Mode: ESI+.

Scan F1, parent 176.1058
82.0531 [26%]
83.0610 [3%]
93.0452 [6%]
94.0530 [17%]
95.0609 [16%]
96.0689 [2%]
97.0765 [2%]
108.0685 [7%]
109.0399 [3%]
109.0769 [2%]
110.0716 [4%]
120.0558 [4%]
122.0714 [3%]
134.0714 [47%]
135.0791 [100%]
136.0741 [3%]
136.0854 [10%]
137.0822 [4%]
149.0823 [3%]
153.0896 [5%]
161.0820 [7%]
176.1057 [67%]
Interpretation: By mass alone: 161.0820 C8H9N4+, 134.0714 C7H8N3+. Retention time: 410 s.

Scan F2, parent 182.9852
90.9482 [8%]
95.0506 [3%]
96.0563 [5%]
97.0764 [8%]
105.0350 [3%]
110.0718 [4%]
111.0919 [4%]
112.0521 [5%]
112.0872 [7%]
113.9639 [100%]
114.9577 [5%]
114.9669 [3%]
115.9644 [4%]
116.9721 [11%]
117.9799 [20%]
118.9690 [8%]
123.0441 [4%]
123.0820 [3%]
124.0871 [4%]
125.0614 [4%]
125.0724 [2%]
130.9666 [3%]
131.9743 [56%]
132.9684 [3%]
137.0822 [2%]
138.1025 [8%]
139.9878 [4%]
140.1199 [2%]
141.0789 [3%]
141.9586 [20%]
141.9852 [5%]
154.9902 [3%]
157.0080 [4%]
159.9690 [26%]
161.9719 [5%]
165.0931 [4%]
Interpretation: Reads as inorganic or metal-containing ion. Retention time: 411 s.

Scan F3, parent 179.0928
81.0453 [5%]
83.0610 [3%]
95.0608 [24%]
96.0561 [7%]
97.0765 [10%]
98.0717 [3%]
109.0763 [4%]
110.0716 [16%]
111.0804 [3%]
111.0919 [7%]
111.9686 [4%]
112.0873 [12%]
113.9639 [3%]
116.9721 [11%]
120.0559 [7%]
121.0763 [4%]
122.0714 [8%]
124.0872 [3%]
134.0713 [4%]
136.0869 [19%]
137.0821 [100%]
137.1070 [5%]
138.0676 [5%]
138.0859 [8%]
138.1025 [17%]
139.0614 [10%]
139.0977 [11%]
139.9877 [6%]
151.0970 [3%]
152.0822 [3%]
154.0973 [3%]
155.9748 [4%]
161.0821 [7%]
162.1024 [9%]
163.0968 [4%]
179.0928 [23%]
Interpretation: Ion C8H11N4O+, likely [M+H]+ of C8H10N4O; structure open. Retention time: 413 s.
Fragment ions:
- m/z 81.0453 C4H5N2+ (loss of C4H6N2O)
- m/z 95.0608 C5H7N2+ (loss of C3H4N2O)
- m/z 96.0561 C4H6N3+ (loss of C4H5NO)
- m/z 97.0765 C5H9N2+ (loss of C3H2N2O)
- m/z 110.0716 C5H8N3+ (loss of C3H3NO)
- m/z 111.0919 C6H11N2+ (loss of C2N2O)
- m/z 112.0873 C5H10N3+ (loss of C3HNO)
- m/z 120.0559 C6H6N3+ (loss of C2H5NO)
- m/z 122.0714 C6H8N3+ (loss of C2H3NO)
- m/z 136.0869 C7H10N3+ (loss of HNCO)
- m/z 137.0821 C6H9N4+ (loss of C2H2O)
- m/z 139.0614 C5H7N4O+ (loss of C3H4)
- m/z 161.0821 C8H9N4+ (loss of H2O)
- m/z 179.0928 precursor

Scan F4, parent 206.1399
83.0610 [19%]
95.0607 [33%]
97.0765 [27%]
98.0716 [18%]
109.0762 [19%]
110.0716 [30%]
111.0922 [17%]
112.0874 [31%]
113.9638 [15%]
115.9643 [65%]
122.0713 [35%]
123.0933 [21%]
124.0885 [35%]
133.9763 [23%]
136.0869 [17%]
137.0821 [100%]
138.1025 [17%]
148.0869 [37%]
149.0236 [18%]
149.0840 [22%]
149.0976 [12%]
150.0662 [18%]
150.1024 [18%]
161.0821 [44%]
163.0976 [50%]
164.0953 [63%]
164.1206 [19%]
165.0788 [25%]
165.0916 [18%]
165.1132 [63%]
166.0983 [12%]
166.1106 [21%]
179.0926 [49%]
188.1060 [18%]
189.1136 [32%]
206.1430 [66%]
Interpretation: Precursor loses NH3 to 189.1136, C2H7N to 161.0821. By mass alone: 163.0976 C8H11N4+, 161.0821 C8H9N4+, 150.1024 C8H12N3+, 148.0869 C8H10N3+, 138.1025 C7H12N3+, 137.0821 C6H9N4+, 136.0869 C7H10N3+, 122.0713 C6H8N3+, 111.0922 C6H11N2+, 110.0716 C5H8N3+, 109.0762 C6H9N2+, 98.0716 C4H8N3+, 97.0765 C5H9N2+, 95.0607 C5H7N2+, 83.0610 C4H7N2+. Retention time: 413 s.

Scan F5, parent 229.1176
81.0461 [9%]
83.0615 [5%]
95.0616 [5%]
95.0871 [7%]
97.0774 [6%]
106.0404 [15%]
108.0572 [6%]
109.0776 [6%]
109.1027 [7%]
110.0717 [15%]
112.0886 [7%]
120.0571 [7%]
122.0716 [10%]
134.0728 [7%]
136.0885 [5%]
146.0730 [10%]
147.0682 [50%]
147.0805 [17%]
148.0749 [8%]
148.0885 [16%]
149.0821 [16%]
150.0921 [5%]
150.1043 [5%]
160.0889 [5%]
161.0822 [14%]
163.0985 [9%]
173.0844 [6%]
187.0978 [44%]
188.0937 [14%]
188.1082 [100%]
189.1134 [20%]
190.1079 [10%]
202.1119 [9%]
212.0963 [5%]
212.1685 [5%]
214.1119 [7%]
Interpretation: By mass alone: 161.0822 C8H9N4+, 149.0821 C7H9N4+, 122.0716 C6H8N3+. Retention time: 413 s.

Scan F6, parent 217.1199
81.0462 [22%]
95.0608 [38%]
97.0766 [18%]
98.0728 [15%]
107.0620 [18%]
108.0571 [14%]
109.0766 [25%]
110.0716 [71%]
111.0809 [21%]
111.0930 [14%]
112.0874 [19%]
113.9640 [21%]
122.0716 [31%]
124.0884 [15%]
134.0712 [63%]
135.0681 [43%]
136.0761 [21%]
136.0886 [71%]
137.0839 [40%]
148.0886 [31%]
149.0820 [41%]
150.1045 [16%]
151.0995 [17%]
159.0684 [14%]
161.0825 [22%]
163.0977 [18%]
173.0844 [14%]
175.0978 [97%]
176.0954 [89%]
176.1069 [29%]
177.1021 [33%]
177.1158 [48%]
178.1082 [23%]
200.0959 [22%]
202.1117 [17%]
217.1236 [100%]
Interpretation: By mass alone: 163.0977 C8H11N4+, 161.0825 C8H9N4+, 149.0820 C7H9N4+, 134.0712 C7H8N3+, 122.0716 C6H8N3+, 111.0809 C7H11O+, 110.0716 C5H8N3+, 109.0766 C6H9N2+, 97.0766 C5H9N2+, 95.0608 C5H7N2+. Retention time: 414 s.

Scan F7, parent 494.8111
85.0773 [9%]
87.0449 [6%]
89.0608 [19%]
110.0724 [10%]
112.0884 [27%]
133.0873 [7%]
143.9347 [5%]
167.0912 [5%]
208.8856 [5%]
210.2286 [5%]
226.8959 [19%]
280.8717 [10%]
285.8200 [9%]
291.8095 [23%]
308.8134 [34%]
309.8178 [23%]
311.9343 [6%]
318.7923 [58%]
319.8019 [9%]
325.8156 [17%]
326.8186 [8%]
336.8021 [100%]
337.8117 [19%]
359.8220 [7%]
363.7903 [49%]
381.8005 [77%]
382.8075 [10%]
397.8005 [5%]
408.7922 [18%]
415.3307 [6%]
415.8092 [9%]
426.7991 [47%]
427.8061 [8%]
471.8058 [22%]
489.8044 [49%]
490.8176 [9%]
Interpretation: Reads as inorganic or metal-containing ion. Retention time: 414 s.

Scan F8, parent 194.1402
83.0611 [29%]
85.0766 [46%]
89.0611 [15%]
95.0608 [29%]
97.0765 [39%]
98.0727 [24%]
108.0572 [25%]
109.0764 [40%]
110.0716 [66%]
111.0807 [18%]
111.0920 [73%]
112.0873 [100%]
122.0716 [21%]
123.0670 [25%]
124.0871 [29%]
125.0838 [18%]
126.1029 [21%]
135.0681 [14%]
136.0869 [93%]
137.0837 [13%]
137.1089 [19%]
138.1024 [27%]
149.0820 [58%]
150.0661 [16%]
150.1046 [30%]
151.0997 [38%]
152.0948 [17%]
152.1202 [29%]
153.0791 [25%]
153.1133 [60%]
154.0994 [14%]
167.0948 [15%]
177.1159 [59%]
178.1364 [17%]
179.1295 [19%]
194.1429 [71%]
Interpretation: Precursor loses C2H7N to 149.0820. Tentative formulas, best first: C9H16N5+ (70% of fragment height). If right, neutral C9H15N5, [M+H]+. Under C9H16N5+: fragment formulas: 153.1133 C7H13N4+, 149.0820 C7H9N4+, 138.1024 C7H12N3+, 136.0869 C7H10N3+, 126.1029 C6H12N3+, 124.0871 C6H10N3+, 122.0716 C6H8N3+, 112.0873 C5H10N3+, 111.0920 C6H11N2+, 110.0716 C5H8N3+, 109.0764 C6H9N2+, 97.0765 C5H9N2+, 95.0608 C5H7N2+, 85.0766 C4H9N2+, 83.0611 C4H7N2+. Retention time: 415 s.

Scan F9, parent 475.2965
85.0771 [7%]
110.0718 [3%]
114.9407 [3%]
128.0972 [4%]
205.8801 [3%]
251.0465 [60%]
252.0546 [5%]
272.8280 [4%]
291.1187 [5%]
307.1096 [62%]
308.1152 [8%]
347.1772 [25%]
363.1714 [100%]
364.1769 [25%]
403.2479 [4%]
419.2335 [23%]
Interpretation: Ion C28H44O4P+, likely [M+H]+ of C28H43O4P; structure open. Class: Organic phosphoric acids and derivatives. Retention time: 415 s.
Candidates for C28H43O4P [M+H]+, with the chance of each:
- bis(2,4-ditert-butylphenyl) hydrogen phosphate, CC(C)(C)c1ccc(OP(=O)(O)Oc2ccc(C(C)(C)C)cc2C(C)(C)C)c(C(C)(C)C)c1, p=30%
- bis(2,6-ditert-butylphenyl) hydrogen phosphate, CC(C)(C)c1cccc(C(C)(C)C)c1OP(=O)(O)Oc1c(C(C)(C)C)cccc1C(C)(C)C, p=7%
- CC(C)(C)CC(C)(C)c1ccc(OP(=O)(O)Oc2ccc(C(C)(C)CC(C)(C)C)cc2)cc1, p=4%
- bis(3,5-ditert-butylphenyl) hydrogen phosphate, CC(C)(C)c1cc(OP(=O)(O)Oc2cc(C(C)(C)C)cc(C(C)(C)C)c2)cc(C(C)(C)C)c1, p=3%
- none of these, p=56%
Fragment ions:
- m/z 251.0465 C12H12O4P+
- m/z 307.1096 C16H20O4P+
- m/z 347.1772 C20H28O3P+
- m/z 363.1714 C20H28O4P+
- m/z 419.2335 C24H36O4P+ (loss of C4H8)

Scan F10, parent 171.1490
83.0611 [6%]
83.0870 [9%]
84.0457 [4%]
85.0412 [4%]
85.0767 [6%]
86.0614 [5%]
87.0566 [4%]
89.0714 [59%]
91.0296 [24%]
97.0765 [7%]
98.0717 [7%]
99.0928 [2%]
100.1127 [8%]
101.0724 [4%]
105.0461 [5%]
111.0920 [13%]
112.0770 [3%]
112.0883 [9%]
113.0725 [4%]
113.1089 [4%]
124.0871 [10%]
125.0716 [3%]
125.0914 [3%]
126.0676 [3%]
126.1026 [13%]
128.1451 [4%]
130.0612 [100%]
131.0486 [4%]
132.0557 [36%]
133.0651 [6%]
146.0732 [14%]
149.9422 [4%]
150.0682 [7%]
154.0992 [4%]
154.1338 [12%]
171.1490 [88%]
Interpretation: Best ion formula, uncertain: C9H19N2O+. This spectrum alone may not be enough to confirm it. Retention time: 415 s.

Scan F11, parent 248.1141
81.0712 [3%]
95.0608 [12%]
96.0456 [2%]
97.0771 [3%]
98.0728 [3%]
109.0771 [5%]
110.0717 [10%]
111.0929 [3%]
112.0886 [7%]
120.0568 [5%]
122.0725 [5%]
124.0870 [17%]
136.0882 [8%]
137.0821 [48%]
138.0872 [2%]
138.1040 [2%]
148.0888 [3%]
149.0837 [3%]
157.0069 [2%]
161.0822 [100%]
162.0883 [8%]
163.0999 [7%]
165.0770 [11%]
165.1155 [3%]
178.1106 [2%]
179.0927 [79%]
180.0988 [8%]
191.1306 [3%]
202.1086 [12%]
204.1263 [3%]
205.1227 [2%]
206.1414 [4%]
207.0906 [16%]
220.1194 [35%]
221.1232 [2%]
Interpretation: Precursor loses CO to 220.1194, CH2O2 to 202.1086. Tentative formulas, best first: C11H14N5O2+ (80% of fragment height). If right, neutral C11H13N5O2, [M+H]+. Under C11H14N5O2+: main product ions: 220.1194 C10H14N5O+, 202.1086 C10H12N5+, 179.0927 C8H11N4O+, 165.0770 C7H9N4O+, 161.0822 C8H9N4+, 137.0821 C6H9N4+, 124.0870 C6H10N3+, 110.0717 C5H8N3+, 95.0608 C5H7N2+. Retention time: 416 s.

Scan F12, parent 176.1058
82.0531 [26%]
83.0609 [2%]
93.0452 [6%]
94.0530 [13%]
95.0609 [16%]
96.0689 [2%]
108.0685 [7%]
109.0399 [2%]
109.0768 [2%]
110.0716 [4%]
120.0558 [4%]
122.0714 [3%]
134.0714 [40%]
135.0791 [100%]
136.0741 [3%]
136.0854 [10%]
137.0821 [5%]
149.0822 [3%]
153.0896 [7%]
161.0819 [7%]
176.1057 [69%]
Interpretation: By mass alone: 134.0714 C7H8N3+. Retention time: 416 s.

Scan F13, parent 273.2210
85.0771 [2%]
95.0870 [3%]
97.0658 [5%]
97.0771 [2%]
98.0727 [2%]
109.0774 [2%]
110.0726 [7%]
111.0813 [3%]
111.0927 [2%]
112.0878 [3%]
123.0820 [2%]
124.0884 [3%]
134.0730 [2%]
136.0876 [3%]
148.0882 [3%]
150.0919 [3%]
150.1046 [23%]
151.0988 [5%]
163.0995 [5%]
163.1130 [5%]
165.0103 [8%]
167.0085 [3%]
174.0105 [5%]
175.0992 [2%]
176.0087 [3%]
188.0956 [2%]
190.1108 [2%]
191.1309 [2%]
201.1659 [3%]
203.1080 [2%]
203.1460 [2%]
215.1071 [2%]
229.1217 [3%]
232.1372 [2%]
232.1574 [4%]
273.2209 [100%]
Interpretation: Best ion formula, uncertain: C19H29O+. This spectrum alone may not be enough to confirm it. Retention time: 416 s.

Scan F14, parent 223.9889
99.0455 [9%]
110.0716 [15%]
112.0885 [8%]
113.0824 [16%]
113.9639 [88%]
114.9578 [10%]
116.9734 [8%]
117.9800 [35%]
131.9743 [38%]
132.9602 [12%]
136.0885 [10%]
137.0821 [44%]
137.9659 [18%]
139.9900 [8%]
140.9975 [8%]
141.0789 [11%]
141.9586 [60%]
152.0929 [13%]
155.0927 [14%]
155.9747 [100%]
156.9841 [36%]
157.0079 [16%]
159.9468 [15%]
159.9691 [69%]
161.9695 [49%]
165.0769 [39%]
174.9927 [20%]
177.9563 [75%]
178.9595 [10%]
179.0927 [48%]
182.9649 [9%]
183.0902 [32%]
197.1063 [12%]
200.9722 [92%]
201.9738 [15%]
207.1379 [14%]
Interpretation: Reads as inorganic or metal-containing ion. Retention time: 417 s.

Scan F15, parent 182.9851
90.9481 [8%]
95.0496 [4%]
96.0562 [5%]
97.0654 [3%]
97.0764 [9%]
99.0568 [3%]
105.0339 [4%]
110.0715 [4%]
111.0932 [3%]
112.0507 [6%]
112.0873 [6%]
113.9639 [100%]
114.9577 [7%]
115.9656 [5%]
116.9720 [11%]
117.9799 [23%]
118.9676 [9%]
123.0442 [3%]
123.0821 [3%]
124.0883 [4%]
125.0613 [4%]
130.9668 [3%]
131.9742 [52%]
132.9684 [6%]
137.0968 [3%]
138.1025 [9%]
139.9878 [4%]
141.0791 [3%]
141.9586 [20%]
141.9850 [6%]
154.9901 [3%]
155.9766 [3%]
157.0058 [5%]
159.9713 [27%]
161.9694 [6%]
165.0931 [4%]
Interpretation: Reads as inorganic or metal-containing ion. Retention time: 417 s.

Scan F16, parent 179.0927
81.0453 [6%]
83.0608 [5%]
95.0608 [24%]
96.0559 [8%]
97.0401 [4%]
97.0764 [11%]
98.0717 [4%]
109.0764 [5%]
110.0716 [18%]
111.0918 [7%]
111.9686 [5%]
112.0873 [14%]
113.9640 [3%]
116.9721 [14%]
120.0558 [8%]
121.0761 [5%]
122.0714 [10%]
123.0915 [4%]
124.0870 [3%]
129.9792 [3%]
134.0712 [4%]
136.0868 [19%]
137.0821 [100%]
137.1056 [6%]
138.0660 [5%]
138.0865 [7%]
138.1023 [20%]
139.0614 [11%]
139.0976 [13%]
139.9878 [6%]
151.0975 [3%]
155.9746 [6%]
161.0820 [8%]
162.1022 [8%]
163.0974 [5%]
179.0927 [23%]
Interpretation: Ion C8H11N4O+, likely [M+H]+ of C8H10N4O; structure open. Retention time: 419 s.
Fragment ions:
- m/z 81.0453 C4H5N2+ (loss of C4H6N2O)
- m/z 83.0608 C4H7N2+ (loss of C4H4N2O)
- m/z 95.0608 C5H7N2+ (loss of C3H4N2O)
- m/z 96.0559 C4H6N3+ (loss of C4H5NO)
- m/z 97.0401 C4H5N2O+ (loss of C4H6N2)
- m/z 97.0764 C5H9N2+ (loss of C3H2N2O)
- m/z 98.0717 C4H8N3+ (loss of C4H3NO)
- m/z 109.0764 C6H9N2+ (loss of C2H2N2O)
- m/z 110.0716 C5H8N3+ (loss of C3H3NO)
- m/z 111.0918 C6H11N2+ (loss of C2N2O)
- m/z 112.0873 C5H10N3+ (loss of C3HNO)
- m/z 120.0558 C6H6N3+ (loss of C2H5NO)
- m/z 121.0761 C7H9N2+ (loss of CH2N2O)
- m/z 122.0714 C6H8N3+ (loss of C2H3NO)
- m/z 136.0868 C7H10N3+ (loss of HNCO)
- m/z 137.0821 C6H9N4+ (loss of C2H2O)
- m/z 138.0660 C6H8N3O+ (loss of C2H3N)
- m/z 139.0614 C5H7N4O+ (loss of C3H4)
- m/z 161.0820 C8H9N4+ (loss of H2O)
- m/z 179.0927 precursor

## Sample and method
Source given for the study: drinking fountain
Acquired on: Q Exactive
Preparation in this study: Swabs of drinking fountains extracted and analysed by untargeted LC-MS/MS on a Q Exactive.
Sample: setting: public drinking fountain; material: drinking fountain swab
Data set: Wide MS Course Human Habitat Group 5
